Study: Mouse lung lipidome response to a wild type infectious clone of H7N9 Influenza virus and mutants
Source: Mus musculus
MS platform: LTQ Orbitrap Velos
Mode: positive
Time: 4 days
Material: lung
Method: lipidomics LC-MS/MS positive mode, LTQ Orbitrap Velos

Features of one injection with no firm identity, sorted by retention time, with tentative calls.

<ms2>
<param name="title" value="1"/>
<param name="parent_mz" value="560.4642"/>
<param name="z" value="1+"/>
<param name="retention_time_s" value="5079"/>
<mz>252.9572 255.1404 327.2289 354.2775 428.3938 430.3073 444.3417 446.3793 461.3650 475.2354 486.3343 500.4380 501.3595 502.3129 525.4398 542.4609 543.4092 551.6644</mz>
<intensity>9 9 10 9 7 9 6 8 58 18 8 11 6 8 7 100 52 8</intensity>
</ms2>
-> Best ion formula, uncertain: C35H62NO4+.

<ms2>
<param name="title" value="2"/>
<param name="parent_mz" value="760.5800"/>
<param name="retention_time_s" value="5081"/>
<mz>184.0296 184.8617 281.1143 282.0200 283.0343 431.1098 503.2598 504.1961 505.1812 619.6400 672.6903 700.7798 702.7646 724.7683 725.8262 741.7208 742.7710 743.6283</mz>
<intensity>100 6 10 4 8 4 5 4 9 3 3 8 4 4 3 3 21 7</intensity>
<annotation>"" "" "C11H22O6P+" "" "" "" "" "" "" "" "" "" "" "" "" "" "" ""</annotation>
</ms2>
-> Probably PC 34:1, C42H82NO8P, as [M+H]+.

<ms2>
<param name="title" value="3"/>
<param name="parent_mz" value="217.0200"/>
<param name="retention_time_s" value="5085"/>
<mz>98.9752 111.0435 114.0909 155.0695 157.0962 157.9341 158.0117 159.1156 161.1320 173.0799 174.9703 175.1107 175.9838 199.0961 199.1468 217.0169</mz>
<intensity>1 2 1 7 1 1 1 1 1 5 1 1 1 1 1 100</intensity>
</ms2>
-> Formula: undetermined. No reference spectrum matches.

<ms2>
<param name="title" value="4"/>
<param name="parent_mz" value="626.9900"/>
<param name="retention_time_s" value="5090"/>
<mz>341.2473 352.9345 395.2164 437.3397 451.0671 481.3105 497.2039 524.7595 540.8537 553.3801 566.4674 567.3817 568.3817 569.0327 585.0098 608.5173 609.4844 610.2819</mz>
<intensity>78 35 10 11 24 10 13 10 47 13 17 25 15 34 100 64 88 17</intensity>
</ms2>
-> Reads as inorganic or metal-containing ion. A better scan would help confirm this.

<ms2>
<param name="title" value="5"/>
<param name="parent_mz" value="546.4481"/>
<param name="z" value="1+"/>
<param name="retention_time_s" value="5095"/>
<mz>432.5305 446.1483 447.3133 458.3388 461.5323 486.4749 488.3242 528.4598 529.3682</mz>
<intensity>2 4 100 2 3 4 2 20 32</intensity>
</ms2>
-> Best ion formula, uncertain: C34H60NO4+. A better scan would help confirm this. Some main peaks are unassigned, so the spectrum may be mixed.

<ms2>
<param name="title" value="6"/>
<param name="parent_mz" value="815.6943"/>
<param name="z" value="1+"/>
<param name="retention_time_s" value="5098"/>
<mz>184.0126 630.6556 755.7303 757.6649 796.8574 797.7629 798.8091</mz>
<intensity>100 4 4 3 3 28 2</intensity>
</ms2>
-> A weak lead: SM 42:1;O2, C47H95N2O6P, [M+H]+.

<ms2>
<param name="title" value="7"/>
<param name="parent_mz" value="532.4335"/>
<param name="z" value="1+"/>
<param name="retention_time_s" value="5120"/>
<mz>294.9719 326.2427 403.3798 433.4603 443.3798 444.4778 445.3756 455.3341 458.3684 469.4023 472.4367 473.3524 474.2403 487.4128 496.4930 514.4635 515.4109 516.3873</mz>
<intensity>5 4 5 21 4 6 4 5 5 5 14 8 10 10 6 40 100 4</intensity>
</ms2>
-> Best ion formula, uncertain: C33H58NO4+. A better scan would help confirm this.

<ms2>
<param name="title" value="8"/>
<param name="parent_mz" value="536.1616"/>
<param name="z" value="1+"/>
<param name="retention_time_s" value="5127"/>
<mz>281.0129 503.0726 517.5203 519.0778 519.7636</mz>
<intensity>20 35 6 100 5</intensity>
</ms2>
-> Reads as siloxane background ion. A better scan would help confirm this.
